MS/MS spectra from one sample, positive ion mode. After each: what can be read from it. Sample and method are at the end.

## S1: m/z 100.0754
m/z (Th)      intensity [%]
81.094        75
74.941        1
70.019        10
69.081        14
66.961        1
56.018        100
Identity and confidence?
Best ion formula, uncertain: C5H10NO+. Much of the strong signal is not assigned to this ion. Observed at 8.5 min.

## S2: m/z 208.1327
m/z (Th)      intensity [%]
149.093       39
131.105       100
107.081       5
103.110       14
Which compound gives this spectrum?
Best ion formula, uncertain: C12H18NO2+. A better scan would help confirm this. Much of the strong signal is not assigned to this ion. Observed at 8.5 min.

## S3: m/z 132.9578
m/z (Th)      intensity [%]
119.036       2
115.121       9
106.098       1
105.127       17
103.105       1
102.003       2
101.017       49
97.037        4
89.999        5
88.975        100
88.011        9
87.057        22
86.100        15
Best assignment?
Likely inorganic or metal-containing ion. A better scan would help confirm this. Confidence 0.70. Observed at 8.5 min.

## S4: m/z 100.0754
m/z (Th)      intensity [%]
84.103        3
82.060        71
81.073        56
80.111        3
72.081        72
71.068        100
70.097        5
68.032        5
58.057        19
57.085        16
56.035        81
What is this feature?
Precursor loses CO to 72.081. Best ion formula, uncertain: C5H10NO+. Much of the strong signal is not assigned to this ion. Observed at 8.5 min.

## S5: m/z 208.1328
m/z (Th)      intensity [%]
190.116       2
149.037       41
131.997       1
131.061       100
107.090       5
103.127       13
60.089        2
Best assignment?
Best ion formula, uncertain: C12H18NO2+. A better scan would help confirm this. Much of the strong signal is not assigned to this ion. Observed at 8.5 min.

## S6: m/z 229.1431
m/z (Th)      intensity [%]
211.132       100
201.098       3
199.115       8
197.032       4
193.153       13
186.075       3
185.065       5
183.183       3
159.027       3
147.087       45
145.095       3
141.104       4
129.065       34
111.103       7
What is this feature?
Precursor loses H2O to 211.132. C12H21O4+; most likely C12H20O4 as [M+H]+. No structure assigned. A better scan would help confirm this. Confidence 0.71. Observed at 8.5 min.

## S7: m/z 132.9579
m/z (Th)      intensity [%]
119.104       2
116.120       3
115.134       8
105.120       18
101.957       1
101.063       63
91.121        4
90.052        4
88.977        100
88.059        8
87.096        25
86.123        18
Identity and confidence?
Likely inorganic or metal-containing ion. A better scan would help confirm this. Confidence 0.63. Observed at 8.5 min.

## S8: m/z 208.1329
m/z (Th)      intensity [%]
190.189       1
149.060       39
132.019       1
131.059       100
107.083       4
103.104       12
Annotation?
Precursor loses C3H9N to 149.060. Best ion formula, uncertain: C12H18NO2+. A better scan would help confirm this. Much of the strong signal is not assigned to this ion. Observed at 8.5 min.

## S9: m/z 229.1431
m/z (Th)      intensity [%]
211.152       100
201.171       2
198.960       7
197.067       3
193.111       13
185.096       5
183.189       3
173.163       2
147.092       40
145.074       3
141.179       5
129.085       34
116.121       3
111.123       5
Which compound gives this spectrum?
Best ion formula, uncertain: C12H21O4+. A better scan would help confirm this. Much of the strong signal is not assigned to this ion. Observed at 8.5 min.

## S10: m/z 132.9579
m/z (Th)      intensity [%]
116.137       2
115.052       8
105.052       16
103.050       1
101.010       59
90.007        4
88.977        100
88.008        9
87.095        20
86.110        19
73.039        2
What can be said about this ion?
Likely inorganic or metal-containing ion. A better scan would help confirm this. Confidence 0.61. Observed at 8.5 min.

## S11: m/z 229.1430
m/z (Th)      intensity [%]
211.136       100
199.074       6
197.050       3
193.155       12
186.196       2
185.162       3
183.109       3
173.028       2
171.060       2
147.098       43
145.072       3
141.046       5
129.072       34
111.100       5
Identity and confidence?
Best ion formula, uncertain: C12H21O4+. A better scan would help confirm this. Observed at 8.5 min.

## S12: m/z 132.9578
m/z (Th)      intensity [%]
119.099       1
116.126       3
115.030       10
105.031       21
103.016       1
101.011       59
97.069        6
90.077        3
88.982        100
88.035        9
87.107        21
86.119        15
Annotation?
Likely inorganic or metal-containing ion. A better scan would help confirm this. Confidence 0.65. Observed at 8.5 min.

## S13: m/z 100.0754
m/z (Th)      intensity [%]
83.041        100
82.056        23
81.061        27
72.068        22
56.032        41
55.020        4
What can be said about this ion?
Best ion formula, uncertain: C5H10NO+. A better scan would help confirm this. Much of the strong signal is not assigned to this ion. Observed at 8.5 min.

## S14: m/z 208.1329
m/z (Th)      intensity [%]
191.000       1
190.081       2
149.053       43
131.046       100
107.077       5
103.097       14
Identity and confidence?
Best ion formula, uncertain: C12H18NO2+. A better scan would help confirm this. Much of the strong signal is not assigned to this ion. Observed at 8.6 min.

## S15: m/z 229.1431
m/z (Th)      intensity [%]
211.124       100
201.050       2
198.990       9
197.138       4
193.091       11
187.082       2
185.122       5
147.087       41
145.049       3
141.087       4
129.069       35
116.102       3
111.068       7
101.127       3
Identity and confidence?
Best ion formula, uncertain: C12H21O4+. A better scan would help confirm this. Much of the strong signal is not assigned to this ion. Observed at 8.6 min.

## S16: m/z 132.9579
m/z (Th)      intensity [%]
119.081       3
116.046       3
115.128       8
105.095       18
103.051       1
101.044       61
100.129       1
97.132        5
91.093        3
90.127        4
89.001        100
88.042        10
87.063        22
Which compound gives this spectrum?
Likely inorganic or metal-containing ion. A better scan would help confirm this. Confidence 0.66. Observed at 8.6 min.

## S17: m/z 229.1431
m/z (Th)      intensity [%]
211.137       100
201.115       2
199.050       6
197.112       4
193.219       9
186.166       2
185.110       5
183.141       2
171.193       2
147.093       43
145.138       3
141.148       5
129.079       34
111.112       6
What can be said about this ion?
Best ion formula, uncertain: C12H21O4+. A better scan would help confirm this. Much of the strong signal is not assigned to this ion. Observed at 8.6 min.

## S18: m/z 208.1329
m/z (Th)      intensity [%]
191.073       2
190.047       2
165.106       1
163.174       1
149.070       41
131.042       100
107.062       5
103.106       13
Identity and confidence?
Best ion formula, uncertain: C12H18NO2+. A better scan would help confirm this. Much of the strong signal is not assigned to this ion. Observed at 8.6 min.

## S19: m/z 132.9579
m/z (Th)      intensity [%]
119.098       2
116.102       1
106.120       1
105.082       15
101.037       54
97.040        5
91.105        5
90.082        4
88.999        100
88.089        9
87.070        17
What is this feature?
Likely inorganic or metal-containing ion. A better scan would help confirm this. Confidence 0.68. Observed at 8.6 min.

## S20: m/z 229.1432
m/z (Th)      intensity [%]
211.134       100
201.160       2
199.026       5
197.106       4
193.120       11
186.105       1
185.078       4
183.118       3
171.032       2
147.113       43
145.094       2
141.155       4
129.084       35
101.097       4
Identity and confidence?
Precursor loses H2O to 211.134. Best ion formula, uncertain: C12H21O4+. Confidence 0.81. Observed at 8.6 min.

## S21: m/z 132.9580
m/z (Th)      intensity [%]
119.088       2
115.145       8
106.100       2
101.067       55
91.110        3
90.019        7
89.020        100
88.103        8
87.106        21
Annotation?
Likely inorganic or metal-containing ion. A better scan would help confirm this. Confidence 0.66. Observed at 8.6 min.

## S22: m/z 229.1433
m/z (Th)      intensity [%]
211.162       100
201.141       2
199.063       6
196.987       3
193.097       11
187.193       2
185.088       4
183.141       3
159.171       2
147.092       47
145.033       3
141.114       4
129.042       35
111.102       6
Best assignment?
Best ion formula, uncertain: C12H21O4+. A better scan would help confirm this. Much of the strong signal is not assigned to this ion. Observed at 8.6 min.

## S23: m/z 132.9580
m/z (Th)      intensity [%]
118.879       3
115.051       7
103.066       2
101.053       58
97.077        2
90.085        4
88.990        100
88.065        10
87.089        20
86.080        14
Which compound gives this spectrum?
Likely inorganic or metal-containing ion. A better scan would help confirm this. Confidence 0.62. Observed at 8.6 min.

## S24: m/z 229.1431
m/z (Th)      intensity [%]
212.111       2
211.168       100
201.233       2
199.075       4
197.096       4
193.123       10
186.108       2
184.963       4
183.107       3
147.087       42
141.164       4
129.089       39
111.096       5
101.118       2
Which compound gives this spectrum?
Precursor loses 2 H2O to 193.123. Best ion formula, uncertain: C12H21O4+. A better scan would help confirm this. Much of the strong signal is not assigned to this ion. Observed at 8.6 min.

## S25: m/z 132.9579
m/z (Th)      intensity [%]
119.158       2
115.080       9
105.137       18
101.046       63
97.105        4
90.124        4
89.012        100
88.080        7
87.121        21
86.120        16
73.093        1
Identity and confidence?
Likely inorganic or metal-containing ion. A better scan would help confirm this. Confidence 0.59. Observed at 8.6 min.

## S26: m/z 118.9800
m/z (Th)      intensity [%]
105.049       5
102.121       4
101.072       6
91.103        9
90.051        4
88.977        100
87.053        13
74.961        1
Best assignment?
Likely inorganic or metal-containing ion. A better scan would help confirm this. Confidence 0.78. Observed at 8.6 min.

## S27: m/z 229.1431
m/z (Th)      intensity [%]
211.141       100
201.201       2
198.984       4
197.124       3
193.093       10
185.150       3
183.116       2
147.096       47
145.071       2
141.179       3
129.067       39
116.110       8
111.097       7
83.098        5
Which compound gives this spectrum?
Best ion formula, uncertain: C12H21O4+. A better scan would help confirm this. Much of the strong signal is not assigned to this ion. Observed at 8.6 min.

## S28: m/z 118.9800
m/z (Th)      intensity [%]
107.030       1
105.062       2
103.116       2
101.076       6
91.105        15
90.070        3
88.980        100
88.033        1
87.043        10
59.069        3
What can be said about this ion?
Likely inorganic or metal-containing ion. A better scan would help confirm this. Confidence 0.78. Observed at 8.7 min.

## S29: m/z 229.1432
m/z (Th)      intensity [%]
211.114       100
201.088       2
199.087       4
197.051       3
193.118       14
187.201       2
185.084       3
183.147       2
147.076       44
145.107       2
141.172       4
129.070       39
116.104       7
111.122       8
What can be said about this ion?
Best ion formula, uncertain: C12H21O4+. A better scan would help confirm this. Much of the strong signal is not assigned to this ion. Observed at 8.7 min.

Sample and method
Species: Homo sapiens
Instrument: LTQ Orbitrap Velos (Thermo Scientific)
Study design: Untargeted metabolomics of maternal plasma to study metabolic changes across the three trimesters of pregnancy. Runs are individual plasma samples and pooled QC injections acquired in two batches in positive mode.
Material: maternal plasma
Project: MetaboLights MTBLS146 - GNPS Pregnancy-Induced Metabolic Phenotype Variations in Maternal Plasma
Keywords: Homo sapiens
